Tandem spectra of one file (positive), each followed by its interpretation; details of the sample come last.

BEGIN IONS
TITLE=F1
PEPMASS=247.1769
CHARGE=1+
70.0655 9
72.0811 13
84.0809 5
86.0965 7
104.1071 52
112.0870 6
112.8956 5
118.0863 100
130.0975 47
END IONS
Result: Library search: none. Formula candidates: C10H23N4O3+, score 0.29. Small ions: 130.0975 C5H12N3O+, 118.0863 C5H12NO2+, 112.0870 C5H10N3+, 104.1071 C5H14NO+, 86.0965 C5H12N+, 84.0809 C5H10N+, 72.0811 C4H10N+, 70.0655 C4H8N+. It comes off at 0.3 min.

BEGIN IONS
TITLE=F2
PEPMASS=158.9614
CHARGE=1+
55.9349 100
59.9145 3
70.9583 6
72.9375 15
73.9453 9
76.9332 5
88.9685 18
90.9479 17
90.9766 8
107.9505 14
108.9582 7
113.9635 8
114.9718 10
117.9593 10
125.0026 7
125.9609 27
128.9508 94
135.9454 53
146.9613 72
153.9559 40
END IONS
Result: Reads as inorganic or metal-containing ion. (p = 0.80). It comes off at 0.1 min.

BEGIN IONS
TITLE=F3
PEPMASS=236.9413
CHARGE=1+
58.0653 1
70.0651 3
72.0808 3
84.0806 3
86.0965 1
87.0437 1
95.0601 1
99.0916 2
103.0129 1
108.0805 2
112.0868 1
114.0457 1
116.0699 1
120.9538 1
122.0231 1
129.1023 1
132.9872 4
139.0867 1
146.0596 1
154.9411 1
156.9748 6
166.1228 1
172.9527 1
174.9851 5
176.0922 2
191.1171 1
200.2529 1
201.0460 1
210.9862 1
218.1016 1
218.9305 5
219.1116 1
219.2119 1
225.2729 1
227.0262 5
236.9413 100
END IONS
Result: Reads as inorganic or metal-containing ion. A better scan would help confirm this. (p = 0.78). It comes off at 0.4 min.

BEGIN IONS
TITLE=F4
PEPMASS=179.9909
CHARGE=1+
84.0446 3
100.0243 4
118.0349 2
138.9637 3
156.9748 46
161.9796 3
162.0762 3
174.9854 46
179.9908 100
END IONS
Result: Reads as inorganic or metal-containing ion. (p = 0.80). It comes off at 0.2 min.

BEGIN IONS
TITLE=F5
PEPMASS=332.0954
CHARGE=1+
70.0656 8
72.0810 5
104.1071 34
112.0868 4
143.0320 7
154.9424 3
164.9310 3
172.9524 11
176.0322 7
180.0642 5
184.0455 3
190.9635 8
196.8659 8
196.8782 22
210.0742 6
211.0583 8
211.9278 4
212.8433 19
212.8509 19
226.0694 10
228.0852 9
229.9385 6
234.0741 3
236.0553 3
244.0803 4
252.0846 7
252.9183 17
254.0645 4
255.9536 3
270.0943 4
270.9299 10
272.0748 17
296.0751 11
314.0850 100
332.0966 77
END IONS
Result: [M+Na]+ of C11H19NO9; best candidate, uncertain: N-acetylneuraminate, CC(=O)NC1C(O)CC(O)(C(=O)O)OC1C(O)C(O)CO. (p = 0.56). It comes off at 0.3 min.
Assigned peaks: 332.0966 = precursor; 314.0850 = C11H17NNaO8+ loss of H2O; 272.0748 = C9H15NNaO7+ loss of C2H4O2; 254.0645 = C9H13NNaO6+ loss of C2H6O3; 252.0846 = C10H15NNaO5+ loss of CH4O4; 228.0852 = C8H15NNaO5+; 226.0694 = C8H13NNaO5+; 211.0583 = C8H12NaO5+; 210.0742 = C8H13NNaO4+; 180.0642 = C7H11NNaO3+; 143.0320 = C4H8NaO4+; 104.1071 = C5H14NO+; 72.0810 = C4H10N+; 70.0656 = C4H8N+
Ranked candidates for C11H19NO9 [M+Na]+: N-acetylneuraminate, CC(=O)NC1C(O)CC(O)(C(=O)O)OC1C(O)C(O)CO: 0.56; something else: 0.44

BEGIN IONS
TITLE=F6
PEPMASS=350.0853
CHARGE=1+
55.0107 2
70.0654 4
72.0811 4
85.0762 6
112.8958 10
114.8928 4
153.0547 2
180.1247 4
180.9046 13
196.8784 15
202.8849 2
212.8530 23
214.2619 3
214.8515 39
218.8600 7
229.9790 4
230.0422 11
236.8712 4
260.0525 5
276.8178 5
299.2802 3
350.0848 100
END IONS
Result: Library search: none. No confident formula. Small ions: 153.0547 C8H9O3+, 85.0762 C4H9N2+, 72.0811 C4H10N+, 70.0654 C4H8N+. It comes off at 0.3 min.

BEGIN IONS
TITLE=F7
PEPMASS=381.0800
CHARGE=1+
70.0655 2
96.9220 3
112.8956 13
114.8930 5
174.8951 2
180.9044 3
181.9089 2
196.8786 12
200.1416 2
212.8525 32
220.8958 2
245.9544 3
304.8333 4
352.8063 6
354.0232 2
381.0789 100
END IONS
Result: Reads as inorganic or metal-containing ion. (p = 0.80). It comes off at 0.3 min.

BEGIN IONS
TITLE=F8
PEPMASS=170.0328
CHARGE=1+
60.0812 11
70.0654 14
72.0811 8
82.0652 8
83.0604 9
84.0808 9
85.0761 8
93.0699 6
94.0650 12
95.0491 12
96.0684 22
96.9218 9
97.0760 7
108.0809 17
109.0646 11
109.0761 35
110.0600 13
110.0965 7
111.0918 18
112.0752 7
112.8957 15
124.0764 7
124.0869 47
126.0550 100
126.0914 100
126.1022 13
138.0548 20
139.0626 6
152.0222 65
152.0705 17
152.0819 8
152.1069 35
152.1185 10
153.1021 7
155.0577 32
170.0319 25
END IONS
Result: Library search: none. No confident formula. Mass differences fit H2O to 152.0222. It comes off at 0.3 min.

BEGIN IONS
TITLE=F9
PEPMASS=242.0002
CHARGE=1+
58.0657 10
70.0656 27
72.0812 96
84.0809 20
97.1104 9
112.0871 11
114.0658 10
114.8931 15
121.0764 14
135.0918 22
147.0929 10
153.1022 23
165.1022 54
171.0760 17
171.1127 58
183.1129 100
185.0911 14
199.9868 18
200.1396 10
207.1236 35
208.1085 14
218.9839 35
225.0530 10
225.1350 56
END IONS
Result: Reads as inorganic or metal-containing ion. A better scan would help confirm this. (p = 0.72). It comes off at 0.3 min.

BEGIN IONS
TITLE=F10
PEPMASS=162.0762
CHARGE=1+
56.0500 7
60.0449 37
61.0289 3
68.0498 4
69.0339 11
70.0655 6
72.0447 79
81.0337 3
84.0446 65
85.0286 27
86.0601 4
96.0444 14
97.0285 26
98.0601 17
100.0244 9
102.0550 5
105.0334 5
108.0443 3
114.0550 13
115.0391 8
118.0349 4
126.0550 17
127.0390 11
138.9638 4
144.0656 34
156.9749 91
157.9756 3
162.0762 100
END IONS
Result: Composition C6H12NO4+; not identified further. Likely class: Organooxygen compounds. (p = 1.00). It comes off at 0.2 min.
Assigned peaks: 162.0762 = precursor; 144.0656 = C6H10NO3+ loss of H2O; 127.0390 = C6H7O3+ loss of H2O + NH3; 126.0550 = C6H8NO2+ loss of 2 H2O; 115.0391 = C5H7O3+ loss of CH5NO; 114.0550 = C5H8NO2+ loss of CH4O2; 102.0550 = C4H8NO2+ loss of C2H4O2; 98.0601 = C5H8NO+ loss of CH2O2 + H2O; 97.0285 = C5H5O2+ loss of CH7NO2; 96.0444 = C5H6NO+ loss of CH6O3; 86.0601 = C4H8NO+ loss of C2H4O3; 85.0286 = C4H5O2+ loss of C2H7NO2; 84.0446 = C4H6NO+ loss of C2H6O3; 72.0447 = C3H6NO+ loss of C3H6O3; 70.0655 = C4H8N+ loss of C2H4O4; 69.0339 = C4H5O+ loss of C2H7NO3; 68.0498 = C4H6N+ loss of C2H6O4; 60.0449 = C2H6NO+; 56.0500 = C3H6N+

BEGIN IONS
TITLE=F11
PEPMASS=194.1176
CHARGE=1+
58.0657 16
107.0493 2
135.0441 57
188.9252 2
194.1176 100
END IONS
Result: Likely formula C11H16NO2 ([M]+, ion C11H16NO2+). (p = 0.88). It comes off at 0.1 min.
Assigned peaks: 194.1176 = precursor; 135.0441 = C8H7O2+ loss of C3H9N; 107.0493 = C7H7O+ loss of C4H9NO; 58.0657 = C3H8N+
Ranked candidates for C11H16NO2 [M]+: (4-carboxyphenyl)methyl-trimethylazanium, C[N+](C)(C)Cc1ccc(C(=O)O)cc1: 0.51; (3-carboxyphenyl)methyl-trimethylazanium, C[N+](C)(C)Cc1cccc(C(=O)O)c1: 0.06; something else: 0.43

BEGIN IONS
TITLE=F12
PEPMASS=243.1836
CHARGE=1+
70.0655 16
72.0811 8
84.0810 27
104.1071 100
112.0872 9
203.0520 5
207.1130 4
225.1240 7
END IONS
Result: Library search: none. No confident formula. Small ions: 112.0872 C5H10N3+, 104.1071 C5H14NO+, 84.0810 C5H10N+, 72.0811 C4H10N+, 70.0655 C4H8N+. It comes off at 0.3 min.

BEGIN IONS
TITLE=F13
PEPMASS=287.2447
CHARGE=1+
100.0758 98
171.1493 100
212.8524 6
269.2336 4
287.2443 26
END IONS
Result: [M+H]+ of C14H30N4O2, probably N1,N12-Diacetylspermine, CC(=O)NCCCNCCCCNCCCNC(C)=O. Likely class: Carboximidic acids and derivatives. (p = 0.73). It comes off at 0.3 min.
Assigned peaks: 287.2443 = precursor; 269.2336 = C14H29N4O+ loss of H2O; 171.1493 = C9H19N2O+ (*CCCCNCCCNC(C)=O); 100.0758 = C5H10NO+ (*CCCNC(C)=O)
Ranked candidates for C14H30N4O2 [M+H]+: N1,N12-Diacetylspermine, CC(=O)NCCCNCCCCNCCCNC(C)=O: 0.73; something else: 0.27

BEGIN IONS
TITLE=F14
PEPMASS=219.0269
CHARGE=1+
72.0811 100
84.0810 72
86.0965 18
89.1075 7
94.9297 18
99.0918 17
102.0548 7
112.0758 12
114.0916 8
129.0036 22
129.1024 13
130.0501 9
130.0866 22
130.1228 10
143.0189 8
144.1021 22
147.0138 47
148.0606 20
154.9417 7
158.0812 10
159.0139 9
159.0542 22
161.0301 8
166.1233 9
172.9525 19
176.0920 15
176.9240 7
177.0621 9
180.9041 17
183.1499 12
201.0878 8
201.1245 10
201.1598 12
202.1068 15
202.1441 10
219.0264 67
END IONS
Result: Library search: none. No confident formula. Small ions: 130.0501 C5H8NO3+, 102.0548 C4H8NO2+. It comes off at 0.3 min.

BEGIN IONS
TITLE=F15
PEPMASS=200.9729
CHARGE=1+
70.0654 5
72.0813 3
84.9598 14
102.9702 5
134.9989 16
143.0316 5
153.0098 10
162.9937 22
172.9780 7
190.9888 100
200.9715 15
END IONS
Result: Reads as calcium adduct ion (CaC8H3NO3+). (p = 0.93). It comes off at 0.2 min.

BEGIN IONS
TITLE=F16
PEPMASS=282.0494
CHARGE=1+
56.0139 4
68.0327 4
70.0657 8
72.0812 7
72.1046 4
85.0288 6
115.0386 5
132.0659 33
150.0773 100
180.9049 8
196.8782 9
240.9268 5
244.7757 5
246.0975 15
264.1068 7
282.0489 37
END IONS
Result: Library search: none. No confident formula. Small ions: 150.0773 C6H8N5+, 132.0659 C5H10NO3+, 115.0386 C5H7O3+, 85.0288 C4H5O2+, 72.0812 C4H10N+, 70.0657 C4H8N+. It comes off at 0.3 min.

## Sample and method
Organism: Homo sapiens
Mass spectrometer: Q Exactive
Study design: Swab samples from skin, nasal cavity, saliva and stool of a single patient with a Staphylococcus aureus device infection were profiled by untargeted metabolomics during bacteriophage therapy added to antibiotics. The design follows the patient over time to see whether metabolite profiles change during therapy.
Time: day 6
Method: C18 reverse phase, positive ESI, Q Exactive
Clinical group: Staphylococcus aureus device infection
Treatment: bacteriophage therapy with antibiotics
Material: saliva swab
Extract: methanol-water (4:1)
Title: Bacteriophage
